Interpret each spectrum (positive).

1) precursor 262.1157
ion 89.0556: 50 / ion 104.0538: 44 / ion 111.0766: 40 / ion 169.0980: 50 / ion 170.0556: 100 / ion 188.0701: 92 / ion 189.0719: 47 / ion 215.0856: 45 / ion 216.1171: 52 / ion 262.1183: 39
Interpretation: Tentative composition C13H16N3O3+. This scan alone may not settle the call. Observed at 124 s.

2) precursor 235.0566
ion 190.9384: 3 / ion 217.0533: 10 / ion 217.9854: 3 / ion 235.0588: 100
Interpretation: Tentative composition C10H12NaO5+. This ion alone may not settle the call. Observed at 125 s.

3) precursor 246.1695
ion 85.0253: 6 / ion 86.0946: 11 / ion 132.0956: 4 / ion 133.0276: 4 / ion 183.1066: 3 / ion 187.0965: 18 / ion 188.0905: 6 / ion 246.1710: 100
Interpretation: The ion is C12H24NO4+. This scan alone may not settle the call. (p = 0.90). Observed at 125 s.
Fragment ions: 246.1710 C12H24NO4+ precursor; 188.0905 C8H14NO4+ loss of C4H10; 187.0965 C9H15O4+ loss of C3H9N; 86.0946 C5H12N+

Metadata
Organism: Homo sapiens
Acquired on: maXis
Preparation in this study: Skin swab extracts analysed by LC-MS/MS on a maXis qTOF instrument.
Material: skin swab extract
Title: skin swabs
Keywords: skin swabs, lesions
